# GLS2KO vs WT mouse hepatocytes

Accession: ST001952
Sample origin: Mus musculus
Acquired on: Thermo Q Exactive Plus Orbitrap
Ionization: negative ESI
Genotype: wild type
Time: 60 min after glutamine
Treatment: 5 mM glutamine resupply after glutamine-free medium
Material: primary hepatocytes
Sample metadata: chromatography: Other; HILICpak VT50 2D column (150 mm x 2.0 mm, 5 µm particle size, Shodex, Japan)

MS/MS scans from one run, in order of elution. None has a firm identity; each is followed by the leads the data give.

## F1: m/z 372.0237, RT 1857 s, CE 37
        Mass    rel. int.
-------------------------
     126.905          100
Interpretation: Reads as inorganic or metal-containing ion. Confidence 0.65. The spectrum may be mixed.

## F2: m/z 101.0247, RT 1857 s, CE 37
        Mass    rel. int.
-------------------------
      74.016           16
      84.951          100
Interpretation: Best ion formula, uncertain: C4H5O3-. A better scan would help confirm this. The spectrum may be mixed.

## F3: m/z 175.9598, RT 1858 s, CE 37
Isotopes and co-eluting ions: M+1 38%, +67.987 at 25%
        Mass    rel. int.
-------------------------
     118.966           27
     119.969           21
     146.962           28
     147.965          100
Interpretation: Reads as inorganic or metal-containing ion. Confidence 0.80.

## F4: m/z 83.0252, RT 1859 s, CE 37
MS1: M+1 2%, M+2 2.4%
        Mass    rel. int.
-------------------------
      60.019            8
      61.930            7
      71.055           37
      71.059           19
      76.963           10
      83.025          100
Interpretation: Ion formula C3H3N2O-; adduct and structure open.

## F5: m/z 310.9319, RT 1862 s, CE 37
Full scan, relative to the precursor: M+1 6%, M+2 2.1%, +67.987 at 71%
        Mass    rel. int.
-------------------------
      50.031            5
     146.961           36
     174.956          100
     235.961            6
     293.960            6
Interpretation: Reads as inorganic or metal-containing ion. Confidence 0.65.

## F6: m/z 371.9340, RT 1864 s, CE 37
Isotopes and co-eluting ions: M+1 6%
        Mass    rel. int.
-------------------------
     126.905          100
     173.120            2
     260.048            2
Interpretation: Reads as inorganic or metal-containing ion. Confidence 0.65.

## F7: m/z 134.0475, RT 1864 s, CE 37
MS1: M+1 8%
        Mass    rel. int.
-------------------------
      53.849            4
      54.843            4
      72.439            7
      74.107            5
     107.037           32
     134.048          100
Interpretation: Ion C5H4N5-, likely [M-H]- of C5H5N5; structure open. A better scan would help confirm this. Confidence 0.92.
Candidates for C5H5N5 [M-H]-, with the chance of each: Adenine, Nc1nc[nH]c2ncnc1-2 29% | 1H-Pyrazolo[3,4-d]pyrimidin-4-amine, Nc1ncnc2[nH]ncc12 6% | none of these 65%
Peak formulas, by exact mass: m/z 107.037 C4H3N4- | m/z 134.048 C5H4N5- precursor

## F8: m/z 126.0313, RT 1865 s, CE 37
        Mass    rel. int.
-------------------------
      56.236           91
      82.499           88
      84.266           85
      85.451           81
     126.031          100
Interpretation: Best ion formula, uncertain: C4H4N3O2-. This ion alone may not settle the call. Much of the strong signal is not assigned to this ion. The spectrum may be mixed.

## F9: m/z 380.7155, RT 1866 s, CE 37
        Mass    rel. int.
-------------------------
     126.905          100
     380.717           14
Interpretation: Reads as inorganic or metal-containing ion. Confidence 0.65.

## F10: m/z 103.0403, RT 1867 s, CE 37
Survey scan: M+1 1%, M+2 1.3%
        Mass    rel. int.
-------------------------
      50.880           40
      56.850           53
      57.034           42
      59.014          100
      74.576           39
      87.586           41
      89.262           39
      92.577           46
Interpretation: Ion formula C4H7O3-; adduct and structure open. Much of the strong signal is not assigned to this ion.

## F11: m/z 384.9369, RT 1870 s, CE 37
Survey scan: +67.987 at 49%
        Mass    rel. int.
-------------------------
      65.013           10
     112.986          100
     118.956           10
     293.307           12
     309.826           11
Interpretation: Reads as inorganic or metal-containing ion. Confidence 0.65.

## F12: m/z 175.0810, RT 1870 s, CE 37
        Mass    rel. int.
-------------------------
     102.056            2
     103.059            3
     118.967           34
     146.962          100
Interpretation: Ion formula C7H12NO4-; adduct and structure open. The selected precursor is its M+1 isotope peak. The spectrum may be mixed.

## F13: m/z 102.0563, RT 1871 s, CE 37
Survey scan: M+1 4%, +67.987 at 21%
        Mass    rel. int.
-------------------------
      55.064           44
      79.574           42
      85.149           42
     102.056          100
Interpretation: Ion formula C4H8NO2-; adduct and structure open. Possibly formed in the source. Much of the strong signal is not assigned to this ion.

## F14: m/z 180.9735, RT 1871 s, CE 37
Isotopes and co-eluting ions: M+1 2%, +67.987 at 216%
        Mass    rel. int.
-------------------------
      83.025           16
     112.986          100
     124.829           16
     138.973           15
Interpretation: Reads as inorganic or metal-containing ion. Confidence 0.65.

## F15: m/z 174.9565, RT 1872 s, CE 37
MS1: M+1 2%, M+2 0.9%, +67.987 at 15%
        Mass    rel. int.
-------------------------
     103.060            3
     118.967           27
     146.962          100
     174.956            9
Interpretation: Reads as inorganic or metal-containing ion. Confidence 0.80.

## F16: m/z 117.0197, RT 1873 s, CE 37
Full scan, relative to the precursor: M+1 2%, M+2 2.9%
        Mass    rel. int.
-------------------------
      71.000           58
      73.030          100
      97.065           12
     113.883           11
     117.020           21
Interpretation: Ion C4H5O4-, likely [M-H]- of C4H6O4; structure open. Confidence 0.90.
Candidates for C4H6O4 [M-H]-, with the chance of each: Succinic acid, O=C(O)CCC(=O)O 36% | 2-(2-hydroxyoxiran-2-yl)acetic acid, O=C(O)CC1(O)CO1 8% | none of these 56%
Peak formulas, by exact mass: m/z 73.030 C3H5O2- | m/z 117.020 C4H5O4- precursor

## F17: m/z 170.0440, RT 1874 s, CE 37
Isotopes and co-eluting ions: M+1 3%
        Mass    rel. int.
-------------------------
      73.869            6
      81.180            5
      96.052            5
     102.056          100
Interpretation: Best ion formula, uncertain: C5H9NNaO4-. This ion alone may not settle the call. Confidence 0.70.
Peak formulas, by exact mass: m/z 102.056 C4H8NO2-

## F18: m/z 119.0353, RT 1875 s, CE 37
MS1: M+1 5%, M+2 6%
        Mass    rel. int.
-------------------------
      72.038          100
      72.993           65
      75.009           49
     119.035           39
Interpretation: Ion formula C4H7O4-; adduct and structure open. Confidence 1.00.
Peak formulas, by exact mass: m/z 72.993 C2HO3- | m/z 75.009 C2H3O3- | m/z 119.035 C4H7O4- precursor

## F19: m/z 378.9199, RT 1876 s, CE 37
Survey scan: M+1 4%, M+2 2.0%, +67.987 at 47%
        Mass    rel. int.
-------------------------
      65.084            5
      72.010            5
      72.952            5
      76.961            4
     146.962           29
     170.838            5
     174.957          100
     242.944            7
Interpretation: Reads as inorganic or metal-containing ion. Confidence 0.80.

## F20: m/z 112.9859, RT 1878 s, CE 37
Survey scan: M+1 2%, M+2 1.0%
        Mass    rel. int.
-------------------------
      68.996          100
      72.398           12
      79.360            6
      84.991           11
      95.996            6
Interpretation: Ion C2F3O2-, likely [M-H]- of C2HF3O2; structure open. Likely class: Carboxylic acids and derivatives. A better scan would help confirm this. Confidence 0.92.
Candidates for C2HF3O2 [M-H]-, with the chance of each: Trifluoroacetic acid, O=C(O)C(F)(F)F 44% | 2,2-difluoro-2-hydroxyacetyl fluoride, O=C(F)C(O)(F)F 15% | none of these 41%
Peak formulas, by exact mass: m/z 68.996 CF3- | m/z 84.991 CF3O-

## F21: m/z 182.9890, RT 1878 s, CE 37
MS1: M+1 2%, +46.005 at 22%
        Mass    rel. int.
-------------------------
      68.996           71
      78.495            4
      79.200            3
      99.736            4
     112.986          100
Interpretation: Ion formula C3HF6O2-; adduct and structure open. Likely class: Organooxygen compounds. Confidence 0.99.
Peak formulas, by exact mass: m/z 68.996 CF3- | m/z 112.986 C2F3O2-

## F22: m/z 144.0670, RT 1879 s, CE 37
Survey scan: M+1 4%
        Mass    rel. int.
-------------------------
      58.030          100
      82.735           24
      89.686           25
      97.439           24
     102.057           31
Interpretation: Tentatively 4-acetamidobutanoate, CC(=O)NCCCC(=O)O (C6H11NO3, [M-H]-). Likely class: Carboxylic acids and derivatives. Confidence 0.69.
Candidates for C6H11NO3 [M-H]-, with the chance of each: 4-acetamidobutanoate, CC(=O)NCCCC(=O)O 69% | 2-acetamidobutanoic acid, CCC(NC(C)=O)C(=O)O 3% | 3-acetamidobutanoic acid, CC(=O)NC(C)CC(=O)O 3% | none of these 25%
Peak formulas, by exact mass: m/z 58.030 C2H4NO- | m/z 102.057 C4H8NO2-
